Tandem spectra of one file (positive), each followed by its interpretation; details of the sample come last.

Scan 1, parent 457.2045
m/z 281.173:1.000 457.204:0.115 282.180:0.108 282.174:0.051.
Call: Likely metal adduct ion. Elutes at 374 s. Collision energy 15.

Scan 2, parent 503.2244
m/z 329.208:1.000[C19H30NaO3+] 199.021:0.528[C6H8NaO6+] 330.210:0.261 163.000:0.061[C6H4NaO4+] 135.119:0.048 197.076:0.046 131.085:0.041[C10H11+].
Call: Best ion formula, uncertain: C25H36NaO9+. Elutes at 379 s. Collision energy 15.

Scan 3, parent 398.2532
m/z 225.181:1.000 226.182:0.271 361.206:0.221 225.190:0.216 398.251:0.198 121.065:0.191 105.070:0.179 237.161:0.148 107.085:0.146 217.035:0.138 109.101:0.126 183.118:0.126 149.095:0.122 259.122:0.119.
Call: By mass alone: 109.101 C8H13+, 107.085 C8H11+, 105.070 C8H9+. No confident formula. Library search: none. Elutes at 379 s. Collision energy 15.

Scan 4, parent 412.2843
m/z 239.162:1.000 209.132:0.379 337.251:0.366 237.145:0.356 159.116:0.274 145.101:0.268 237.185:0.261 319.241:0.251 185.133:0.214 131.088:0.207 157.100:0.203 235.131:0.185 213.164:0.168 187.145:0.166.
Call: Neutral losses: C2H5NO2 to 337.251. By mass alone: 145.101 C11H13+. No confident formula. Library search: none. Elutes at 365 s. Collision energy 15.

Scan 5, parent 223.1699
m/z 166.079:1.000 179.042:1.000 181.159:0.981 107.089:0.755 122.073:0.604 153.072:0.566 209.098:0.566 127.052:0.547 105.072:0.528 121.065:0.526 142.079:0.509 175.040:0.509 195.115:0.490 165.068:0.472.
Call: Best ion formula, uncertain: C14H23O2+. Some main peaks are unassigned, so the spectrum may be mixed. Elutes at 376 s. Collision energy 15.

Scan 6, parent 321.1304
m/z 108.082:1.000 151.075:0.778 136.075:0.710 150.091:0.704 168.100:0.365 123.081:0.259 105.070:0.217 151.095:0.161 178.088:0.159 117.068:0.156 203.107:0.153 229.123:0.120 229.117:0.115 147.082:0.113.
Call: Best ion formula, uncertain: C15H22NaO6+. This ion alone may not settle the call. Some main peaks are unassigned, so the spectrum may be mixed. Elutes at 364 s. Collision energy 15.

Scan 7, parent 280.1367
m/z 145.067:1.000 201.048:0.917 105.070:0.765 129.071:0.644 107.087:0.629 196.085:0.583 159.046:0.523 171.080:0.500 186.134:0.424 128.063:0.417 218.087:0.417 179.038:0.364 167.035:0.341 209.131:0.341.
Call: The ion is C15H22NO2S+. A better scan would help confirm this. Some main peaks are unassigned, so the spectrum may be mixed. Elutes at 367 s. Collision energy 15.

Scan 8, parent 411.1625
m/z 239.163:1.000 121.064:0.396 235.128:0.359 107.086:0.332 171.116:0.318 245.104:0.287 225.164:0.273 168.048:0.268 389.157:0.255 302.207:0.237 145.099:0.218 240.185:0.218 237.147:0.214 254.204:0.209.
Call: Neutral losses: C6H8O6 to 235.128. By mass alone: 107.086 C8H11+. No confident formula. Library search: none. Elutes at 378 s. Collision energy 15.

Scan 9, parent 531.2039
m/z 531.206:1.000[C22H36NaO13+ precursor] 375.049:0.447 199.021:0.343[C6H8NaO6+] 355.126:0.280[C13H23O11+] 273.111:0.216 356.241:0.216 105.070:0.203[C8H9+] 274.108:0.203 237.149:0.187[C14H21O3+] 376.064:0.186 355.176:0.179 373.010:0.173 163.004:0.163 517.333:0.163.
Call: Best ion formula, uncertain: C22H36NaO13+. Elutes at 366 s. Collision energy 15.

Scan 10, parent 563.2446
m/z 389.229:1.000[C21H34NaO5+] 390.232:0.292 359.075:0.106[C16H16NaO8+] 563.241:0.098[C27H40NaO11+ precursor] 387.214:0.095[C21H32NaO5+] 389.126:0.077 128.061:0.060 360.105:0.051 456.214:0.048 185.098:0.047 461.240:0.044 308.132:0.042.
Call: C27H40NaO11+; most likely C27H40O11 as [M+Na]+. No structure assigned. A better scan would help confirm this. Elutes at 371 s. Collision energy 15.
Possible structures for C27H40O11 [M+Na]+ (probability): Tetrahydroaldosterone-3-glucuronide, CC12CCC(OC3OC(C(=O)O)C(O)C(O)C3O)CC1CCC1C2C2CC3(C(O)O2)C(C(=O)CO)CCC13 (15%) | CC12CCC(O)CC1CCC1C2C(=O)CC2(C)C1CCC2(O)C(=O)COC1OC(C(=O)O)C(O)C(O)C1O (11%) | not listed (74%)

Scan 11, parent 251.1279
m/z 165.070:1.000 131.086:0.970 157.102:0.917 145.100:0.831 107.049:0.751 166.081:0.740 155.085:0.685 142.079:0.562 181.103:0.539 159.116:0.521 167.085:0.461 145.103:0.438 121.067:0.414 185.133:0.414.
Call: C14H19O4+; most likely C14H18O4 as [M+H]+. No structure assigned. Elutes at 378 s. Collision energy 15.

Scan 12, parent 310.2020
m/z 144.102:1.000[C7H14NO2+] 310.202:0.999[C17H28NO4+ precursor] 121.102:0.496[C9H13+] 149.096:0.432[C10H13O+] 131.087:0.343[C10H11+] 107.049:0.330[C7H7O+] 105.071:0.215[C8H9+] 251.129:0.176[C14H19O4+ (C3H9N lost)] 253.144:0.163[C14H21O4+ (C3H7N lost)] 107.086:0.138[C8H11+] 123.117:0.121[C9H15+] 145.104:0.097 121.066:0.090[C8H9O+] 209.872:0.085.
Call: A weak lead: CAR 10:3, C17H27NO4, [M+H]+. Elutes at 374 s. Collision energy 15.

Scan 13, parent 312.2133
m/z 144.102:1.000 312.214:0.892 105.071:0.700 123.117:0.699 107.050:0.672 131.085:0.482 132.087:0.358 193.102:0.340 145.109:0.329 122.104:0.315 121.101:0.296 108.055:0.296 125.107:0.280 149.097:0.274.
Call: By mass alone: 149.097 C10H13O+, 123.117 C9H15+, 107.050 C7H7O+, 105.071 C8H9+. No confident formula. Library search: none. Elutes at 377 s. Collision energy 15.

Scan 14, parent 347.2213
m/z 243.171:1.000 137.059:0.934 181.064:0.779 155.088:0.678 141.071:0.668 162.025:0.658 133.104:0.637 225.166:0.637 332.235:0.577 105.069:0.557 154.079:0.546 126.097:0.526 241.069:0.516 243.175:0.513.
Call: Best ion formula, uncertain: C21H31O4+. Some main peaks are unassigned, so the spectrum may be mixed. Elutes at 370 s. Collision energy 15.

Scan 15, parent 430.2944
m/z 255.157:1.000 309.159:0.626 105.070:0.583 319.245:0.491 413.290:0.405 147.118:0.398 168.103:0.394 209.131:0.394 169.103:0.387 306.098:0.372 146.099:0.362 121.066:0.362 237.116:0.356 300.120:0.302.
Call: By mass alone: 147.118 C11H15+, 105.070 C8H9+. No confident formula. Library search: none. Elutes at 366 s. Collision energy 15.

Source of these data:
Acquired on: Waters SYNAPT G2-S
